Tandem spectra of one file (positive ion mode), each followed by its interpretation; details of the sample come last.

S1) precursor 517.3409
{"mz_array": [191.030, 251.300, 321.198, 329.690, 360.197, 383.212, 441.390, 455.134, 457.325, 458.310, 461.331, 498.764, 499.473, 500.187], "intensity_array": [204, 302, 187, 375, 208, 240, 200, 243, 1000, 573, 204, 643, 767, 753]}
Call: Best ion formula, uncertain: C28H45N4O5+. This scan alone may not settle the call. Some main peaks are unassigned, so the spectrum may be mixed. Elutes at 4.8 min.

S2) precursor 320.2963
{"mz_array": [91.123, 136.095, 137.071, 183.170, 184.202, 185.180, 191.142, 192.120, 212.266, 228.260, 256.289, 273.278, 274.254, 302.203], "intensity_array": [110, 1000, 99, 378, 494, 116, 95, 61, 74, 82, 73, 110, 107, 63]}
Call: Best ion formula, uncertain: C21H38NO+. This scan alone may not settle the call. Some main peaks are unassigned, so the spectrum may be mixed. Elutes at 4.6 min.

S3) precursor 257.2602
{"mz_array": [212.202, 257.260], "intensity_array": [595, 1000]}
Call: Best ion formula, uncertain: C15H33N2O+. Confidence 0.54. Elutes at 4.4 min.

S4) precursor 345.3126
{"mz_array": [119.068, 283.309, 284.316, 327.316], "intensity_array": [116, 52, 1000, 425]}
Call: Best ion formula, uncertain: C19H41N2O3+. This scan alone may not settle the call. Some main peaks are unassigned, so the spectrum may be mixed. Elutes at 4.3 min.

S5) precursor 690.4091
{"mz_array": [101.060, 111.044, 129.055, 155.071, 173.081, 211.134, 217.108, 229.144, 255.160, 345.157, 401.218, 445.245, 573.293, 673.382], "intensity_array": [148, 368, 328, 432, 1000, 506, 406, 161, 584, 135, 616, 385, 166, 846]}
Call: Main product ions: 673.382 C34H57O13+, 173.081 C8H13O4+. C34H60NO13+; most likely C34H56O13 as [M+NH4]+. No structure assigned. Confidence 0.81. Elutes at 4.6 min.

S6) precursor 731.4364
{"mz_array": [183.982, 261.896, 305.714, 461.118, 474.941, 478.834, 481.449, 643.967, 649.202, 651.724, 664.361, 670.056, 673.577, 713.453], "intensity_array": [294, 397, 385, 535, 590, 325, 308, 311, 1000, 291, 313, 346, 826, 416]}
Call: Best ion formula, uncertain: C36H63N2O13+. Another ion of the same compound would help confirm this. Some main peaks are unassigned, so the spectrum may be mixed. Elutes at 4.6 min.

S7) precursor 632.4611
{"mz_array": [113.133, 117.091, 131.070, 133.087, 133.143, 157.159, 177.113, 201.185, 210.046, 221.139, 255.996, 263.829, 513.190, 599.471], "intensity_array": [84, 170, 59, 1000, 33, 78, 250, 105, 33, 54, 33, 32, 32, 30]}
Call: Assigned ions: 201.185 C12H25O2+, 177.113 C8H17O4+, 133.087 C6H13O3+, 117.091 C6H13O2+. [M+NH4]+ of C30H62O12; best candidate, uncertain: CCCCCCCCOCCOCCOCCOCCOCCOCCOCCOCCOCCOCCOCCO. Confidence 0.66. Elutes at 4.4 min.
Ranked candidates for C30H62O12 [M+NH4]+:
- CCCCCCCCOCCOCCOCCOCCOCCOCCOCCOCCOCCOCCOCCO (66%)
- none of these (34%)

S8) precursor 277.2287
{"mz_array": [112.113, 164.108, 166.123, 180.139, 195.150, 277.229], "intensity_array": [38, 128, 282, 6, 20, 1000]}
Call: Fragments: 166.123 C10H16NO+, 164.108 C10H14NO+, 112.113 C7H14N+. Best ion formula, uncertain: C17H29N2O+. Confidence 0.56. Elutes at 4.3 min.

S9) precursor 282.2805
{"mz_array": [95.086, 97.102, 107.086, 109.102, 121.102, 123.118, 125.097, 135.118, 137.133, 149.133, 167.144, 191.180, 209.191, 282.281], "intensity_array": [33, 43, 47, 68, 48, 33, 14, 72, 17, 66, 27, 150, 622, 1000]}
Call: Assigned ions: 209.191 C14H25O+, 135.118 C10H15+. Best ion formula, uncertain: C18H36NO+. Confidence 0.57. Elutes at 4.3 min.

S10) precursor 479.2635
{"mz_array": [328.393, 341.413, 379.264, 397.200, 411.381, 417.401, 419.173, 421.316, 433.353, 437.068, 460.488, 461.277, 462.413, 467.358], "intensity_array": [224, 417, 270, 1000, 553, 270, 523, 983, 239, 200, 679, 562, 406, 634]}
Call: Best ion formula, uncertain: C24H40NaO8+. Some main peaks are unassigned, so the spectrum may be mixed. Elutes at 4.7 min.

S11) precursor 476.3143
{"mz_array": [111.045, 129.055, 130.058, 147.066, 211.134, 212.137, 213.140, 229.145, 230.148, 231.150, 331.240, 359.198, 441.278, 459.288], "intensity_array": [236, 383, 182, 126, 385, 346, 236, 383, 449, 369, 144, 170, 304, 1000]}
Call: Best ion formula, uncertain: C24H44NO8+. What was isolated is the M+2 isotope of that ion. Elutes at 4.9 min.

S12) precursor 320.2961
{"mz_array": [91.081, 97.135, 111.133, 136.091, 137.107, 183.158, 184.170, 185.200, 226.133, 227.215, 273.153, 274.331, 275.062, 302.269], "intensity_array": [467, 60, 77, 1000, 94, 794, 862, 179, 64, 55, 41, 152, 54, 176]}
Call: Best ion formula, uncertain: C21H38NO+. Some main peaks are unassigned, so the spectrum may be mixed. Elutes at 4.2 min.

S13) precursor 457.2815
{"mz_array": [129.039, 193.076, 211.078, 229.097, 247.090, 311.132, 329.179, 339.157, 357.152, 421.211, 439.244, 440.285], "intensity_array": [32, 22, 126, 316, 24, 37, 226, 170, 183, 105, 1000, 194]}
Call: Best ion formula, uncertain: C24H41O8+. This scan alone may not settle the call. Some main peaks are unassigned, so the spectrum may be mixed. Elutes at 4.8 min.

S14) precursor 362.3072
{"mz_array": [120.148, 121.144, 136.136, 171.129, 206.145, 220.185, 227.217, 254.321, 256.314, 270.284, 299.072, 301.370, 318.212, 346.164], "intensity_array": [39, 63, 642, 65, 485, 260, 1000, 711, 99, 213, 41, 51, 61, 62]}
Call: Best ion formula, uncertain: C23H40NO2+. This scan alone may not settle the call. Some main peaks are unassigned, so the spectrum may be mixed. Elutes at 4.6 min.

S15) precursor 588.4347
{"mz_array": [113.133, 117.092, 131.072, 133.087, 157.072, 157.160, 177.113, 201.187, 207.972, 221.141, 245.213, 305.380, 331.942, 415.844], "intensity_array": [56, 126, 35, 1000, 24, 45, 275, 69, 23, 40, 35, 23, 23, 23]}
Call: Fragments: 177.113 C8H17O4+, 133.087 C6H13O3+. [M+NH4]+ of C28H58O11; best candidate, uncertain: CCCCCCCCOCCOCCOCCOCCOCCOCCOCCOCCOCCOCCO. Class: Organooxygen compounds. Confidence 0.60. Elutes at 4.4 min.
Ranked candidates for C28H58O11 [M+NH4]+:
- CCCCCCCCOCCOCCOCCOCCOCCOCCOCCOCCOCCOCCO (60%)
- CCCCC(CC)COCCOCCOCCOCCOCCOCCOCCOCCOCCOCCO (5%)
- none of these (35%)

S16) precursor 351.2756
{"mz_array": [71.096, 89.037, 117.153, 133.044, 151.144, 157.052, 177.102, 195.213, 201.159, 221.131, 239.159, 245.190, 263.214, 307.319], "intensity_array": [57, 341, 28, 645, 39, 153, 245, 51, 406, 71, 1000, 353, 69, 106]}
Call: The ion is C18H39O6+. This scan alone may not settle the call. Some main peaks are unassigned, so the spectrum may be mixed. Elutes at 4.9 min.

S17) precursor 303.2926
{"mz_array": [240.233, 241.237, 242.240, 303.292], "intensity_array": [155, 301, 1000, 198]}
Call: Best ion formula, uncertain: C17H37N2O2+. What was isolated is the M+2 isotope of that ion. Elutes at 5.0 min.

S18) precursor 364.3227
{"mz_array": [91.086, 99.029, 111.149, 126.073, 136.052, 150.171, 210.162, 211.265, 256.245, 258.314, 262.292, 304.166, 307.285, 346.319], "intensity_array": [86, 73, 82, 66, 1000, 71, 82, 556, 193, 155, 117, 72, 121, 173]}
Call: Best ion formula, uncertain: C23H42NO2+. Elutes at 4.6 min.

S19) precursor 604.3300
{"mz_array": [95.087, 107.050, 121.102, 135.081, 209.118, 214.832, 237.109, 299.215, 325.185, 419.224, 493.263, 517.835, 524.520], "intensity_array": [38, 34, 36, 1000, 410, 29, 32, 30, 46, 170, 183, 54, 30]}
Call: Assigned ions: 209.118 C12H17O3+, 135.081 C9H11O+. Likely CC(C)(c1ccc(O)cc1)c1ccc(OCC(O)COc2ccc(C(C)(C)c3ccc(OCC(O)CO)cc3)cc2)cc1 (C36H42O7, [M+NH4]+). Class: Benzene and substituted derivatives. Confidence 0.75. Elutes at 4.4 min.
Ranked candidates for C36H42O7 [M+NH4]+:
- CC(C)(c1ccc(O)cc1)c1ccc(OCC(O)COc2ccc(C(C)(C)c3ccc(OCC(O)CO)cc3)cc2)cc1 (75%)
- CC(C)(c1ccc(OCC(O)CO)cc1)c1ccc(Oc2ccc(C(C)(C)c3ccc(OCC(O)CO)cc3)cc2)cc1 (4%)
- none of these (21%)

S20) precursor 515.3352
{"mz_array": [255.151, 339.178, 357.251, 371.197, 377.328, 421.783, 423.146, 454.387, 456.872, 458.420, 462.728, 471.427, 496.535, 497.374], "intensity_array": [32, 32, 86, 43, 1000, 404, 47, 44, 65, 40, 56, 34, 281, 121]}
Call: The ion is C26H47N2O8+. Another ion of the same compound would help confirm this. Elutes at 4.7 min.

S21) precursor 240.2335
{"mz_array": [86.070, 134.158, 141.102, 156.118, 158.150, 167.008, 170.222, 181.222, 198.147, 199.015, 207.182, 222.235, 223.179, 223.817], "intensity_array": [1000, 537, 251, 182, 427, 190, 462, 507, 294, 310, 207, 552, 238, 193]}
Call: Best ion formula, uncertain: C15H30NO+. This scan alone may not settle the call. Some main peaks are unassigned, so the spectrum may be mixed. Elutes at 4.6 min.

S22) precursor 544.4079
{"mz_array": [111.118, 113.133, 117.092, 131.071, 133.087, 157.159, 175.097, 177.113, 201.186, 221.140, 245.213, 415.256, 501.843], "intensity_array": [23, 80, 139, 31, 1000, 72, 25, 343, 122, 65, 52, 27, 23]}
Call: Main product ions: 201.186 C12H25O2+, 177.113 C8H17O4+, 157.159 C10H21O+, 133.087 C6H13O3+, 117.092 C6H13O2+, 113.133 C8H17+. [M+NH4]+ of C26H54O10; best candidate, uncertain: CCCCCCCCOCCOCCOCCOCCOCCOCCOCCOCCOCCO. Confidence 0.55. Elutes at 4.5 min.
Ranked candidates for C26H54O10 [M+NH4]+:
- CCCCCCCCOCCOCCOCCOCCOCCOCCOCCOCCOCCO (55%)
- CCCCC(CC)COCCOCCOCCOCCOCCOCCOCCOCCOCCO (6%)
- none of these (39%)

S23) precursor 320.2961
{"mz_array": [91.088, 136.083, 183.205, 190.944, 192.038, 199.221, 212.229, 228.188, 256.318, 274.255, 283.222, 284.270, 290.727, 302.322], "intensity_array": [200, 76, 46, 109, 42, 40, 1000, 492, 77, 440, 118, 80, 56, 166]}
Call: Best ion formula, uncertain: C21H38NO+. Some main peaks are unassigned, so the spectrum may be mixed. Elutes at 5.0 min.

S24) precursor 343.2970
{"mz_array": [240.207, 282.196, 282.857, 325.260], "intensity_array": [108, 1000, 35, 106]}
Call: Best ion formula, uncertain: C19H39N2O3+. Some main peaks are unassigned, so the spectrum may be mixed. Elutes at 4.3 min.

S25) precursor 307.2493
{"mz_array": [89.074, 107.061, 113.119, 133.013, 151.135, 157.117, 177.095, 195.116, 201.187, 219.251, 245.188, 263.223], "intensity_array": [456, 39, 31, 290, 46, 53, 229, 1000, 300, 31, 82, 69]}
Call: The ion is C16H35O5+. This scan alone may not settle the call. Some main peaks are unassigned, so the spectrum may be mixed. Elutes at 5.0 min.

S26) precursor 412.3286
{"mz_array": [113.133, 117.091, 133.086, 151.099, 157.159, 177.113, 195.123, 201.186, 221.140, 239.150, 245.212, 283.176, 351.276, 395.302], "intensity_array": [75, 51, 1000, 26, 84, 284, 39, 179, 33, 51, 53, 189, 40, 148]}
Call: Fragments: 177.113 C8H17O4+, 133.086 C6H13O3+. [M+NH4]+ of C20H42O7; best candidate, uncertain: CCCCCCCCOCCOCCOCCOCCOCCOCCO. Confidence 0.54. Elutes at 4.7 min.
Ranked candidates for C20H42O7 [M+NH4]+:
- CCCCCCCCOCCOCCOCCOCCOCCOCCO (54%)
- none of these (46%)

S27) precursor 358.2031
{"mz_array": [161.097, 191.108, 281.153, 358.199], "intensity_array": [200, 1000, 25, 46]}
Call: Peaks explained: 191.108 C12H15O2+, 161.097 C11H13O+. Likely Bisphenol A diglycidyl ether, CC(C)(c1ccc(OCC2CO2)cc1)c1ccc(OCC2CO2)cc1 (C21H24O4, [M+NH4]+). Confidence 0.90. Elutes at 4.2 min.
Ranked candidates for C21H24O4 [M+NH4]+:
- Bisphenol A diglycidyl ether, CC(C)(c1ccc(OCC2CO2)cc1)c1ccc(OCC2CO2)cc1 (90%)
- none of these (10%)

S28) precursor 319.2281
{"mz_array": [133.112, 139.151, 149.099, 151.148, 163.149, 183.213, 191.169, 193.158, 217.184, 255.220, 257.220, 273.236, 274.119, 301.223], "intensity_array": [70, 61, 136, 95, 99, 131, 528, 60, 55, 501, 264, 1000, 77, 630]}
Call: Best ion formula, uncertain: C20H31O3+. Some main peaks are unassigned, so the spectrum may be mixed. Elutes at 4.5 min.

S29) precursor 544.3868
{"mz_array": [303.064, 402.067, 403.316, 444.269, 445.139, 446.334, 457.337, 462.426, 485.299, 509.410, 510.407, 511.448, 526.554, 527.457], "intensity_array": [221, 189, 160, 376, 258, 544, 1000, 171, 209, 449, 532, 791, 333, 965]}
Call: Best ion formula, uncertain: C29H54NO8+. This scan alone may not settle the call. Some main peaks are unassigned, so the spectrum may be mixed. Elutes at 4.8 min.

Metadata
Organism: Homo sapiens
Mass spectrometer: LTQ Orbitrap Velos
Sample metadata: material: cells; time: 48 h; strain: HEK293T
Data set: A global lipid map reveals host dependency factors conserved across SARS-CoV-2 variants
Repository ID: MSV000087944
